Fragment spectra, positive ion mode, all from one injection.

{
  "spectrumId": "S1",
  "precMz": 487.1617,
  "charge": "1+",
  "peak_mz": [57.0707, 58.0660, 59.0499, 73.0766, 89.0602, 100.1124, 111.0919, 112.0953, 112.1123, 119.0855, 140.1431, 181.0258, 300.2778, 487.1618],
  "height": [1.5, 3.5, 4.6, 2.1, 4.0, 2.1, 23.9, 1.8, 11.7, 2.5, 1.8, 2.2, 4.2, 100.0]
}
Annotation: Tentative composition C20H34NaO8P2+. Another ion of the same compound would help confirm this. Elutes at 2.1 min.

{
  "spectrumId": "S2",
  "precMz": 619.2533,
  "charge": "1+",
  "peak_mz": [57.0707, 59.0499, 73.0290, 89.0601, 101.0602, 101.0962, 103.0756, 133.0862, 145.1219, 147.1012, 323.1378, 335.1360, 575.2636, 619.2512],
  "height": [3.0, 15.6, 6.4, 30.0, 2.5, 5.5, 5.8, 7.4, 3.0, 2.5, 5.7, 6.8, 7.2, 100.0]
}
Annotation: Ion C34H36N4NaO6+, likely [M+Na]+ of C34H36N4O6; structure open. Class: Tetrapyrroles and derivatives. Another ion of the same compound would help confirm this. Elutes at 2.3 min.
Fragment ions: 57.0707: C4H9+; 59.0499: C3H7O+; 73.0290: C3H5O2+; 101.0602: C5H9O2+; 101.0962: C6H13O+; 103.0756: C5H11O2+; 145.1219: C8H17O2+; 147.1012: C7H15O3+; 323.1378: C17H20N2NaO3+; 335.1360: C15H19N4O5+; 575.2636: C33H36N4NaO4+ (loss of CO2); 619.2512: precursor

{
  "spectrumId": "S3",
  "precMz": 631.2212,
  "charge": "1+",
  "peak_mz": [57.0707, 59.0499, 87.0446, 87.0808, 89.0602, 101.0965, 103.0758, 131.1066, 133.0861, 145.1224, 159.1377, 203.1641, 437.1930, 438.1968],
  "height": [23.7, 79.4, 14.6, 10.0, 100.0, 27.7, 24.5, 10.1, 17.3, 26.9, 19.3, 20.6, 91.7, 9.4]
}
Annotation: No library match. No confident formula. Fragments with one fitting formula: 145.1224 C8H17O2+, 133.0861 C6H13O3+, 131.1066 C7H15O2+, 103.0758 C5H11O2+, 101.0965 C6H13O+, 89.0602 C4H9O2+, 87.0808 C5H11O+, 87.0446 C4H7O2+. Commonly read as 133.0861 (polyethylene glycol unit), 89.0602 (polyethylene glycol unit), though other structures fit. Elutes at 2.4 min.

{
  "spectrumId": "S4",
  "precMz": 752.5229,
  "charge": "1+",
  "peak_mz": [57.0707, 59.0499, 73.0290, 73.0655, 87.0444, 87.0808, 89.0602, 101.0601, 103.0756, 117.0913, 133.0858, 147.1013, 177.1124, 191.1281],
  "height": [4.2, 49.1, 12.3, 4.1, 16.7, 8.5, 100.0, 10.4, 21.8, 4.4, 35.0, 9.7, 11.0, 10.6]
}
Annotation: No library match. No confident formula. Fragments with one fitting formula: 103.0756 C5H11O2+, 101.0601 C5H9O2+, 89.0602 C4H9O2+, 87.0808 C5H11O+, 87.0444 C4H7O2+, 73.0290 C3H5O2+. Commonly read as 89.0602 (polyethylene glycol unit), though other structures fit. Elutes at 2.4 min.

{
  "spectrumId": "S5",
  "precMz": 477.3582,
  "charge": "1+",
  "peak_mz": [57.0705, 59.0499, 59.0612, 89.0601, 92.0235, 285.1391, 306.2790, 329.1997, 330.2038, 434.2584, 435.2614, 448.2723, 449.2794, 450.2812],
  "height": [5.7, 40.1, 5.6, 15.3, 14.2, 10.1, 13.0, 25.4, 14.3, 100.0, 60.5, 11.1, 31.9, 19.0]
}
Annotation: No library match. No confident formula. Fragments with one fitting formula: 89.0601 C4H9O2+, 57.0705 C4H9+. Commonly read as 89.0601 (polyethylene glycol unit), though other structures fit. Elutes at 2.7 min.

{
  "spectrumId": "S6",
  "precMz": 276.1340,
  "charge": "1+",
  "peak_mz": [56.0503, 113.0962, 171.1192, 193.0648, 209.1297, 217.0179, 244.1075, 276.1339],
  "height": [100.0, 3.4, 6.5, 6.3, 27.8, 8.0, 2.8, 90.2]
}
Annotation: Tentative composition C14H18N3O3+. Elutes at 2.7 min.
Fragment ions: 56.0503: C3H6N+; 209.1297: C11H17N2O2+ (loss of C3HNO); 276.1339: precursor

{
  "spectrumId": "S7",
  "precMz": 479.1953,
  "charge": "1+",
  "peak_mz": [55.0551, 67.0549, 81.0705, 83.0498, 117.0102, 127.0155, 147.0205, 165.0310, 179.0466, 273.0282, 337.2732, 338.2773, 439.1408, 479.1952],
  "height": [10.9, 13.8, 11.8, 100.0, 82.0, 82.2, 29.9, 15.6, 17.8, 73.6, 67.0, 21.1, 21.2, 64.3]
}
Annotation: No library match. No confident formula. Fragments with one fitting formula: 83.0498 C5H7O+, 81.0705 C6H9+, 67.0549 C5H7+. Elutes at 3.2 min.

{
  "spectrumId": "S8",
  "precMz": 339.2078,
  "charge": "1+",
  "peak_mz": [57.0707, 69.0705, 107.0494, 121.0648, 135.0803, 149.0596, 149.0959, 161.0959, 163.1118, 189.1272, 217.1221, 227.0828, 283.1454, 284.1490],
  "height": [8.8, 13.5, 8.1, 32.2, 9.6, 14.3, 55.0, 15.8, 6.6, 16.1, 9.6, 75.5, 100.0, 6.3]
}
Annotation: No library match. No confident formula. Losses from the precursor: C4H8 to 283.1454. Fragments with one fitting formula: 163.1118 C11H15O+, 121.0648 C8H9O+, 107.0494 C7H7O+, 69.0705 C5H9+. Elutes at 3.2 min.

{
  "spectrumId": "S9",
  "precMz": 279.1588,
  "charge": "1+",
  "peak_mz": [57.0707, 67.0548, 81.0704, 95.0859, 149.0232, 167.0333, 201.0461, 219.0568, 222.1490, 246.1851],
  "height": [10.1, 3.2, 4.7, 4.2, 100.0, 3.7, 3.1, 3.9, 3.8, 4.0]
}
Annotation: [M+H]+ of C16H22O4; a weak lead is Dibutyl phthalate, CCCCOC(=O)c1ccccc1C(=O)OCCCC or something close to it. Class: Benzene and substituted derivatives. Elutes at 3.5 min.
Fragment ions: 57.0707: C4H9+; 81.0704: C6H9+ (loss of C10H14O4); 95.0859: C7H11+ (loss of C9H12O4); 149.0232: C8H5O3+ (loss of C8H18O)
Structure candidates for C16H22O4 [M+H]+, most likely first: Dibutyl phthalate, CCCCOC(=O)c1ccccc1C(=O)OCCCC: 0.65; Diisobutyl phthalate, CC(C)COC(=O)c1ccccc1C(=O)OCC(C)C: 0.08; something else: 0.27

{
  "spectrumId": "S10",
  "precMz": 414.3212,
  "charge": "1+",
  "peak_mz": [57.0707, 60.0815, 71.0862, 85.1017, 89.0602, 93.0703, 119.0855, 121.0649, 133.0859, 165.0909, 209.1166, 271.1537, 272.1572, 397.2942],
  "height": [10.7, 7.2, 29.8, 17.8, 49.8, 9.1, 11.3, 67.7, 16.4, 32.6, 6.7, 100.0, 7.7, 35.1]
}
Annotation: Ion formula C23H44NO5+; adduct and structure open. Elutes at 3.8 min.
Fragment ions: 57.0707: C4H9+; 71.0862: C5H11+; 85.1017: C6H13+; 93.0703: C7H9+; 119.0855: C9H11+; 121.0649: C8H9O+; 165.0909: C10H13O2+

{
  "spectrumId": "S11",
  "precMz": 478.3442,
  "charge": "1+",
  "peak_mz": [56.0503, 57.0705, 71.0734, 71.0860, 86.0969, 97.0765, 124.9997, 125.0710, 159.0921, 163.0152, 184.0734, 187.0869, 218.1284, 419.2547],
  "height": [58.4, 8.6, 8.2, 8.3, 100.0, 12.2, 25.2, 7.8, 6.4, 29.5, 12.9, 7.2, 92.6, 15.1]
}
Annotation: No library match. No confident formula. Fragments with one fitting formula: 159.0921 C10H11N2+, 125.0710 C6H9N2O+, 97.0765 C5H9N2+, 86.0969 C5H12N+, 71.0860 C5H11+, 57.0705 C4H9+. Elutes at 3.8 min.

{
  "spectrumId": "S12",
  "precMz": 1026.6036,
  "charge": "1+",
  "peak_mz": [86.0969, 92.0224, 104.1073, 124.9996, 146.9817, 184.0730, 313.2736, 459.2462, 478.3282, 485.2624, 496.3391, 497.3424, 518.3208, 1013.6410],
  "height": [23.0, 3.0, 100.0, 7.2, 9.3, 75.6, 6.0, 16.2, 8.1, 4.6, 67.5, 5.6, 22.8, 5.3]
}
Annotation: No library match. No confident formula. Fragments with one fitting formula: 104.1073 C5H14NO+, 86.0969 C5H12N+. Commonly read as 104.1073 (choline), though other structures fit. Elutes at 4.0 min.

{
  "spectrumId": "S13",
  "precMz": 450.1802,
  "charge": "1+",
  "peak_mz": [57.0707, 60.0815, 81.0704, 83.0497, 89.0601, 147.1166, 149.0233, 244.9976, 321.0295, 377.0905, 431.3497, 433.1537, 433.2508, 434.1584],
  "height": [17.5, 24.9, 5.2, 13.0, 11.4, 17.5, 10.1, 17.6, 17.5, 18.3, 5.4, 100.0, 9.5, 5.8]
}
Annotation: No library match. No confident formula. Fragments with one fitting formula: 149.0233 C8H5O3+, 89.0601 C4H9O2+, 83.0497 C5H7O+, 81.0704 C6H9+, 60.0815 C3H10N+. Elutes at 4.0 min.

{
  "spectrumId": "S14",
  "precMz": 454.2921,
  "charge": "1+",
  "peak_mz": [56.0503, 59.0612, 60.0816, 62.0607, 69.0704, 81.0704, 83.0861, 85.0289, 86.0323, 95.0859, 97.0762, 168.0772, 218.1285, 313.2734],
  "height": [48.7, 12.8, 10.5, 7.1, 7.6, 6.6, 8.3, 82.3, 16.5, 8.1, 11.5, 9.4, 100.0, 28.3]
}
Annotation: Tentative composition C21H45NO7P+. Elutes at 4.2 min.

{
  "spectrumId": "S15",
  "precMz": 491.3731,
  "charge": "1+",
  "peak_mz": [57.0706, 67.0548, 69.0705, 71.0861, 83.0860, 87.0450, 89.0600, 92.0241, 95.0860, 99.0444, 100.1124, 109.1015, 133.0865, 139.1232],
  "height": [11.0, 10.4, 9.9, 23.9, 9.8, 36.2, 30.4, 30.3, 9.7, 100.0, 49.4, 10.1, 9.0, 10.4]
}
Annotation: Tentative composition C30H51O5+. Elutes at 4.2 min.
Fragment ions: 57.0706: C4H9+; 67.0548: C5H7+; 69.0705: C5H9+; 71.0861: C5H11+; 83.0860: C6H11+; 87.0450: C4H7O2+; 95.0860: C7H11+; 99.0444: C5H7O2+; 109.1015: C8H13+

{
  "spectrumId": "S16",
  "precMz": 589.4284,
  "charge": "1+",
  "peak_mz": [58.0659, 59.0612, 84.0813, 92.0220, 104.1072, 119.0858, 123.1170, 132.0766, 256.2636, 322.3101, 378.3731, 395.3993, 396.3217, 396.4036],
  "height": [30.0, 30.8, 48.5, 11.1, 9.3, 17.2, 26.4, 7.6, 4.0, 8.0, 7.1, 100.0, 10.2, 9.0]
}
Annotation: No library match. No confident formula. Fragments with one fitting formula: 123.1170 C9H15+, 119.0858 C9H11+, 104.1072 C5H14NO+, 84.0813 C5H10N+. Commonly read as 84.0813 (lysine or pipecolate immonium), though other structures fit. Elutes at 4.3 min.

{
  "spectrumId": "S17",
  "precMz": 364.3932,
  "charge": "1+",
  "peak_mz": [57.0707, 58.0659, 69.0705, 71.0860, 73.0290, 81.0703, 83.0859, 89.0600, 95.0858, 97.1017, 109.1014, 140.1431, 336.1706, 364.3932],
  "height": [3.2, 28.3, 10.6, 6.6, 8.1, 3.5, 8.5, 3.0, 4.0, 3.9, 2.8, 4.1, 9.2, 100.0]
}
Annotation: Tentative composition C25H50N+. Another ion of the same compound would help confirm this. Elutes at 4.4 min.
Fragment ions: 57.0707: C4H9+; 58.0659: C3H8N+; 69.0705: C5H9+; 71.0860: C5H11+; 81.0703: C6H9+; 83.0859: C6H11+; 95.0858: C7H11+; 97.1017: C7H13+; 109.1014: C8H13+; 140.1431: C9H18N+; 364.3932: precursor

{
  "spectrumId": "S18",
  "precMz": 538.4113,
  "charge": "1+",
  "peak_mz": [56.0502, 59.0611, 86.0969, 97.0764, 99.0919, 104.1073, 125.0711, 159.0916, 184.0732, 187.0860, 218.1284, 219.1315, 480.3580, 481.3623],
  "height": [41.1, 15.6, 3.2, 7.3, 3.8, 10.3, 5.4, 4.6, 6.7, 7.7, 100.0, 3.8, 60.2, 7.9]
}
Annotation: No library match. No confident formula. Fragments with one fitting formula: 125.0711 C6H9N2O+, 104.1073 C5H14NO+, 97.0764 C5H9N2+. Elutes at 4.5 min.

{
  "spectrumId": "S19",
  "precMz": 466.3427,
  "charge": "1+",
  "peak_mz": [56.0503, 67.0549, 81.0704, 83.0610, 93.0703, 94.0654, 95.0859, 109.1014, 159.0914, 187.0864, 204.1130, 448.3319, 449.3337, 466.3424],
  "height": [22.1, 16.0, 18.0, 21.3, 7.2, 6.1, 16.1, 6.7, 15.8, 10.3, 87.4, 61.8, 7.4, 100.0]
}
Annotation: Ion C29H44N3O2+, likely [M+H]+ of C29H43N3O2; structure open. Elutes at 4.6 min.
Fragment ions: 56.0503: C3H6N+; 67.0549: C5H7+; 81.0704: C6H9+; 83.0610: C4H7N2+; 93.0703: C7H9+; 94.0654: C6H8N+; 95.0859: C7H11+; 109.1014: C8H13+; 159.0914: C10H11N2+; 187.0864: C11H11N2O+; 204.1130: C11H14N3O+; 448.3319: C29H42N3O+ (loss of H2O); 466.3424: precursor

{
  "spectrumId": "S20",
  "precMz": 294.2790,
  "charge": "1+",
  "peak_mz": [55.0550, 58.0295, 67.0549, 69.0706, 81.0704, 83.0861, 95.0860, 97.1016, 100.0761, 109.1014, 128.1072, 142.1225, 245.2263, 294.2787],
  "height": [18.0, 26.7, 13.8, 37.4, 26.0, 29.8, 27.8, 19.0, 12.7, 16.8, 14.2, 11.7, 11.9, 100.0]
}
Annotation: A weak lead: FA 18:2 amide of methylamine, C19H35NO, [M+H]+. Elutes at 4.7 min.
Fragment ions: 55.0550: C4H7+; 58.0295: C2H4NO+; 67.0549: C5H7+; 69.0706: C5H9+; 81.0704: C6H9+; 83.0861: C6H11+; 95.0860: C7H11+ (loss of C12H25NO); 97.1016: C7H13+ (loss of C12H23NO); 100.0761: C5H10NO+ (loss of C14H26); 109.1014: C8H13+ (loss of C11H23NO); 128.1072: C7H14NO+ (loss of C12H22); 142.1225: C8H16NO+ (loss of C11H20); 245.2263: C18H29+ (loss of CH7NO); 294.2787: precursor

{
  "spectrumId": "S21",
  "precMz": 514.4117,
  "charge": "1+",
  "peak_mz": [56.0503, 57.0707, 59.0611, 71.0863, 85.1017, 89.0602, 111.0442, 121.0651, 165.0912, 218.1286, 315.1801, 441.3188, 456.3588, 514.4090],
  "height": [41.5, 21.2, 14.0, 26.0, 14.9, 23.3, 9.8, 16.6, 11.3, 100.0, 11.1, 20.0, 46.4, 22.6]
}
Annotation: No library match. No confident formula. Fragments with one fitting formula: 121.0651 C8H9O+, 111.0442 C6H7O2+, 89.0602 C4H9O2+, 85.1017 C6H13+, 59.0611 C2H7N2+. Commonly read as 89.0602 (polyethylene glycol unit), though other structures fit. Elutes at 5.0 min.

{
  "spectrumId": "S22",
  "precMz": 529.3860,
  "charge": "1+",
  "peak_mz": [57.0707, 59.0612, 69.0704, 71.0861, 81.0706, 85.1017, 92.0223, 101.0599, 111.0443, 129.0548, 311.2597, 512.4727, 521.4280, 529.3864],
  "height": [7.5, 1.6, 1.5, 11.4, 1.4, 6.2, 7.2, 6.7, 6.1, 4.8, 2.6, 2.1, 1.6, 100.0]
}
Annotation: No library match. No confident formula. Fragments with one fitting formula: 129.0548 C6H9O3+, 111.0443 C6H7O2+, 101.0599 C5H9O2+, 85.1017 C6H13+, 81.0706 C6H9+, 71.0861 C5H11+, 69.0704 C5H9+. Elutes at 5.1 min.

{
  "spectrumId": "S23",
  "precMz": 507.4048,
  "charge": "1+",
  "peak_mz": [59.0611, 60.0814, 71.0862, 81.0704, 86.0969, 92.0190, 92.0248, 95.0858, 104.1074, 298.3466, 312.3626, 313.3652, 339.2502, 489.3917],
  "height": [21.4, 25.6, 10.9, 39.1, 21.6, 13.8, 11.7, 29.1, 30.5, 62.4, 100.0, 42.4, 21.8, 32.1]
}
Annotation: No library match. No confident formula. Fragments with one fitting formula: 104.1074 C5H14NO+, 95.0858 C7H11+, 92.0248 C4H2N3+, 86.0969 C5H12N+, 81.0704 C6H9+, 71.0862 C5H11+, 60.0814 C3H10N+, 59.0611 C2H7N2+. Commonly read as 104.1074 (choline), 86.0969 (leucine or isoleucine immonium), though other structures fit. Elutes at 5.2 min.

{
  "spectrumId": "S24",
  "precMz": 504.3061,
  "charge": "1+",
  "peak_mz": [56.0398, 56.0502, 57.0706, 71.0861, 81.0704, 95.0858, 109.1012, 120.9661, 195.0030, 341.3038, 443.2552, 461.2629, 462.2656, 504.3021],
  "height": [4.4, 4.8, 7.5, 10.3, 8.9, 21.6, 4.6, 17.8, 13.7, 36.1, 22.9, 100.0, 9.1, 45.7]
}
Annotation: Ion formula C23H48NNaO7P+; adduct and structure open. Elutes at 5.2 min.

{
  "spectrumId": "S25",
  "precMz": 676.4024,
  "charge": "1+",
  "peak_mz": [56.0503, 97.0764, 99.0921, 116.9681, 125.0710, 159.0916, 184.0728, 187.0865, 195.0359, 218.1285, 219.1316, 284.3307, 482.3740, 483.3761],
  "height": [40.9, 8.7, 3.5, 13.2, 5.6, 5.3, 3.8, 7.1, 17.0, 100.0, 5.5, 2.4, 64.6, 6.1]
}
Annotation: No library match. No confident formula. Fragments with one fitting formula: 159.0916 C10H11N2+, 125.0710 C6H9N2O+, 97.0764 C5H9N2+. Elutes at 5.2 min.

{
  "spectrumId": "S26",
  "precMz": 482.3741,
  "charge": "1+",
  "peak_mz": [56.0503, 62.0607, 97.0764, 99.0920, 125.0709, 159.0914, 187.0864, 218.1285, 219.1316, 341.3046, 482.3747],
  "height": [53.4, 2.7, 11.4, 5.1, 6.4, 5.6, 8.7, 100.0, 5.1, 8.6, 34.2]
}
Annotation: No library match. No confident formula. Fragments with one fitting formula: 125.0709 C6H9N2O+, 99.0920 C5H11N2+, 97.0764 C5H9N2+. Elutes at 5.3 min.

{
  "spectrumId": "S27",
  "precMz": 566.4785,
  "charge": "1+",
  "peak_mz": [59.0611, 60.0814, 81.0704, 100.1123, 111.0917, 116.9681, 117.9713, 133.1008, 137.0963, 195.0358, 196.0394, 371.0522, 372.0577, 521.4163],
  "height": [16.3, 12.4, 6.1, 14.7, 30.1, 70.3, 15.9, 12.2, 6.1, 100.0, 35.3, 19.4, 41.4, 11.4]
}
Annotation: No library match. No confident formula. Fragments with one fitting formula: 137.0963 C9H13O+, 111.0917 C6H11N2+, 100.1123 C6H14N+, 81.0704 C6H9+, 60.0814 C3H10N+. Elutes at 6.0 min.

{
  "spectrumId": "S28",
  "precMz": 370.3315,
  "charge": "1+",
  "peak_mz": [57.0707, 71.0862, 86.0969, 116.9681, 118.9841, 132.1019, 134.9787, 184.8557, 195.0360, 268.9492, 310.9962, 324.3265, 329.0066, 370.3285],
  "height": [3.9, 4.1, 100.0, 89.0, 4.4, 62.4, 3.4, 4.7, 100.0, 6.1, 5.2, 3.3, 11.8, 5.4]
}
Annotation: [M+H]+ of C22H43NO3; a weak lead is Leu-C16:0, CCCCCCCCCCCCCCCC(=O)NC(CC(C)C)C(=O)O or something close to it. Some main peaks are unassigned, so the spectrum may be mixed. Elutes at 6.0 min.

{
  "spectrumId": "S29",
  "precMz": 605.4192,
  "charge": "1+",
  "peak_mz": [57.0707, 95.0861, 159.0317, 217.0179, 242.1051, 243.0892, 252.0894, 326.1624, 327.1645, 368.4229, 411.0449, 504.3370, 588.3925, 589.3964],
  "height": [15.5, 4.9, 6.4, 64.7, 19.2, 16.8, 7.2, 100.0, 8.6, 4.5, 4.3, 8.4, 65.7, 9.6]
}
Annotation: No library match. Tentative formulas, best first: C31H61N2O7S+, score 0.16. Elutes at 6.2 min.

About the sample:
Species: Homo sapiens
Acquired on: Q-Exactive MS
Study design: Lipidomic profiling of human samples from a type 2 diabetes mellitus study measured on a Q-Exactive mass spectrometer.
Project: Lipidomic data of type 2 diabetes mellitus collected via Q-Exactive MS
